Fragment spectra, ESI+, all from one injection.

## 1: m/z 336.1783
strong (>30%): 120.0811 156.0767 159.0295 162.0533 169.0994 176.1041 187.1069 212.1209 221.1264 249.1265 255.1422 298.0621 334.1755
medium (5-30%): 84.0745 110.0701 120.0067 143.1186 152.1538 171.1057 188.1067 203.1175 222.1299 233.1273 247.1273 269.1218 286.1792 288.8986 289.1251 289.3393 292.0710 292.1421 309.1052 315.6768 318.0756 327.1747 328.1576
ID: Ion formula probably C18H26NO5+. Another ion of the same compound would help confirm this. Observed at 3.6 min.

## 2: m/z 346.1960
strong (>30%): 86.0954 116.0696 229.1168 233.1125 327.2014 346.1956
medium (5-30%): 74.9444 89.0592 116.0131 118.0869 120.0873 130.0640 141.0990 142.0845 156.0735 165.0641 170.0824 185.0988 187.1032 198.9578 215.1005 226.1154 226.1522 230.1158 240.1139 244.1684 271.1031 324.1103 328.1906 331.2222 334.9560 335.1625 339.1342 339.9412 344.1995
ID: Fragments with one fitting formula: 118.0869 C5H12NO2+, 116.0696 C5H10NO2+, 89.0592 C4H9O2+, 86.0954 C5H12N+. Ranked ion formulas (unconfirmed): C15H28N3O6+, score 0.12. Observed at 3.7 min.

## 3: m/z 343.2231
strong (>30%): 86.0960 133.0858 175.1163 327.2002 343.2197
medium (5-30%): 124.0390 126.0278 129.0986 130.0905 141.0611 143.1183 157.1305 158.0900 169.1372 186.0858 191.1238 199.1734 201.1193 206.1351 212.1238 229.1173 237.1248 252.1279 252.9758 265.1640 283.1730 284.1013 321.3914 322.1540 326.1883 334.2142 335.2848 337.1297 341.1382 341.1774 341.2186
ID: Fragments with one fitting formula: 143.1183 C7H15N2O+, 86.0960 C5H12N+. Observed at 3.8 min.

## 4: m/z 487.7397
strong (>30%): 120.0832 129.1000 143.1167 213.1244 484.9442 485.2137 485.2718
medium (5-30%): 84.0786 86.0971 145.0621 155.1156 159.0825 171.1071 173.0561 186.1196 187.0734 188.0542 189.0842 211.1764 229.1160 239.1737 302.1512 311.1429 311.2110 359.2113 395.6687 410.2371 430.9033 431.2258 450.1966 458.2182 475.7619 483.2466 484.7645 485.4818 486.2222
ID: Fragments with one fitting formula: 86.0971 C5H12N+, 84.0786 C5H10N+. Observed at 3.8 min.

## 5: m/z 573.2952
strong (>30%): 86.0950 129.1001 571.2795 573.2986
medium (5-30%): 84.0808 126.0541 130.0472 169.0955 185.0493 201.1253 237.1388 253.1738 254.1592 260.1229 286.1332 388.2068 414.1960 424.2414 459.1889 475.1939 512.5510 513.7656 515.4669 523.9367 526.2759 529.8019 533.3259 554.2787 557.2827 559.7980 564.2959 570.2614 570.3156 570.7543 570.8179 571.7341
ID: Fragments with one fitting formula: 86.0950 C5H12N+, 84.0808 C5H10N+. Observed at 4.0 min.

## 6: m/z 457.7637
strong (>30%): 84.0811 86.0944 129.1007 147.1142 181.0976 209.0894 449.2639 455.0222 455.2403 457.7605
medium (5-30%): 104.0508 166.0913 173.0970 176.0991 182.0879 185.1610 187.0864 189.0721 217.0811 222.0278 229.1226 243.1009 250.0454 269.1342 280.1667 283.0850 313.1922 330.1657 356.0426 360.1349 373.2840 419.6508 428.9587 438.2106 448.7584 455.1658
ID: Fragments with one fitting formula: 86.0944 C5H12N+, 84.0811 C5H10N+. Observed at 4.3 min.

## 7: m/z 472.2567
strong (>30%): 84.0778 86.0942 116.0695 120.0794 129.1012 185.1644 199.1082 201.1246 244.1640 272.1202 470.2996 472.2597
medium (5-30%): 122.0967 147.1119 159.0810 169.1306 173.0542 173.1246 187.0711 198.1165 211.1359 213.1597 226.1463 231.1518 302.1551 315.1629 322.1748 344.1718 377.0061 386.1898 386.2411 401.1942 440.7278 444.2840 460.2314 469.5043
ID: Fragments with one fitting formula: 122.0967 C8H12N+, 116.0695 C5H10NO2+. Observed at 4.3 min.

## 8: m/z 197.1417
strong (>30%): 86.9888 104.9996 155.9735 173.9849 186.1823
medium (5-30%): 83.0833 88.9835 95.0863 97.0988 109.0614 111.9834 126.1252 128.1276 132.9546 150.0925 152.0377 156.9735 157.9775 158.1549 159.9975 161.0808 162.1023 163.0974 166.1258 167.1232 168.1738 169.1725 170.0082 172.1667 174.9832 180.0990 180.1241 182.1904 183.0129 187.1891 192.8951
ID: Unassigned. Observed at 4.6 min.

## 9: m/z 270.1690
strong (>30%): 76.0374 [C2H6NO2+] 153.1276 [C10H17O+] 177.1259 [C12H17O+] 252.1589 [C14H22NO3+] 270.1665 [C14H24NO4+ (precursor)]
medium (5-30%): 83.0459 91.0534 [C7H7+] 93.0688 [C7H9+] 107.0474 [C7H7O+] 118.0343 120.0878 133.0948 135.0043 135.1167 [C10H15+] 139.0761 142.0710 149.0682 149.1310 [C11H17+] 150.1351 151.0932 159.1151 [C12H15+] 162.0193 169.0188 177.0895 [C11H13O2+] 185.0172 192.9595 195.1031 195.1342 198.0764 [C9H12NO4+] 201.0448 202.0916 222.0627 222.1023 227.0948 233.0308 260.0792
ID: Ion formula probably C14H24NO4+. Estimated probability 0.83. Observed at 4.8 min.

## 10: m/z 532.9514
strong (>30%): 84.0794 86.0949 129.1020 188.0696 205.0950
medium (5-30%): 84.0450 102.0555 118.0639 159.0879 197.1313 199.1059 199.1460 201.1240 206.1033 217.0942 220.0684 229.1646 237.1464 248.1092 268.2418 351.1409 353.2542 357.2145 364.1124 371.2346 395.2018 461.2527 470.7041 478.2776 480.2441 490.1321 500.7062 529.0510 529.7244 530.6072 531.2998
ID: Fragments with one fitting formula: 102.0555 C4H8NO2+, 86.0949 C5H12N+, 84.0794 C5H10N+, 84.0450 C4H6NO+. Observed at 4.8 min.

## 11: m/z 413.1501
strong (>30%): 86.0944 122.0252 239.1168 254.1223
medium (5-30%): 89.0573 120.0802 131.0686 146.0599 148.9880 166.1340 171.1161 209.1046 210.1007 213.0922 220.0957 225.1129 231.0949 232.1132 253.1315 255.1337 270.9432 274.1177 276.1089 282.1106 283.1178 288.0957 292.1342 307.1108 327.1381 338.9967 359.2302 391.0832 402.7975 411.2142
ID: Fragments with one fitting formula: 171.1161 C13H15+, 120.0802 C8H10N+, 86.0944 C5H12N+. Ranked ion formulas (unconfirmed): C22H25N2O4S+, score 0.15. Observed at 4.9 min.

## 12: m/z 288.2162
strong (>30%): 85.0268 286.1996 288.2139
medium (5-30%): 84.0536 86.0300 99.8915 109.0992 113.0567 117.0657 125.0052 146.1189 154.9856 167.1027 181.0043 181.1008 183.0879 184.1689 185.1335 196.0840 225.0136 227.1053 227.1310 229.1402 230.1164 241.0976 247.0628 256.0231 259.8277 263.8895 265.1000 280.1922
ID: Ion formula probably C15H30NO4+. Observed at 5.0 min.

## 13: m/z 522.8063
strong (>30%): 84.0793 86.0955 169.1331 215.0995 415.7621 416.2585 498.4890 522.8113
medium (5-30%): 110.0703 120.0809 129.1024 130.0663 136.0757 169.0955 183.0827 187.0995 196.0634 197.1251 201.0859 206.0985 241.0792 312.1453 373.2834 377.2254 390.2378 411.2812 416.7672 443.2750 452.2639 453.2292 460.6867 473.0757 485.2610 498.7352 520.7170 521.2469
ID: Fragments with one fitting formula: 129.1024 C6H13N2O+, 86.0955 C5H12N+, 84.0793 C5H10N+. Observed at 5.1 min.

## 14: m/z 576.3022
strong (>30%): 86.0960 [C5H12N+] 187.0680 254.1512 [C17H20NO+]
medium (5-30%): 120.0834 130.0867 [C6H12NO2+] 136.0769 144.0800 [C10H10N+] 155.0803 [C7H11N2O2+] 156.0756 [C6H10N3O2+] 159.0760 [C6H11N2O3+] 171.1449 177.0771 195.0829 200.1404 [C14H18N+] 201.1196 215.1325 226.1188 233.1275 [C13H17N2O2+] 237.1223 [C12H17N2O3+] 258.1021 259.0013 306.1393 310.1838 311.1850 [C17H27O5+] 337.2025 356.2047 [C18H30NO6+] 372.1687 [C23H22N3O2+] 397.8899 438.6988 455.2661 [C30H35N2O2+] 460.7264 461.9953 468.2998 [C31H38N3O+] 501.9199 525.2581 567.1006
ID: Ion formula probably C33H42N3O6+. Another ion of the same compound would help confirm this. Estimated probability 0.72. Observed at 5.4 min.

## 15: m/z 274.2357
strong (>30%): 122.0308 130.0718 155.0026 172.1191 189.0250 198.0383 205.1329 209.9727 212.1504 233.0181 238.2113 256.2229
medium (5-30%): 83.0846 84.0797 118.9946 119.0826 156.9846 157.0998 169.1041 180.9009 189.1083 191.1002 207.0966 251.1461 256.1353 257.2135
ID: Mass differences fit H2O to 256.2229. Fragments with one fitting formula: 84.0797 C5H10N+, 83.0846 C6H11+. Observed at 5.4 min.

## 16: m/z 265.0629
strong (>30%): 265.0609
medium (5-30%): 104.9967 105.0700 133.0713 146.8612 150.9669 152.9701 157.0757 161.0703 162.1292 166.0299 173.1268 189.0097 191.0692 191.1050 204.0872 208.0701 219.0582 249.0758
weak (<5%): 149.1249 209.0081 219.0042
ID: Mass differences fit CH2O2 to 219.0582. Fragments with one fitting formula: 105.0700 C8H9+. Observed at 5.5 min.

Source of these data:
Sample origin: Mus musculus
Mass spectrometer: maXis
Dataset: CalTech murine model autism study
Tags: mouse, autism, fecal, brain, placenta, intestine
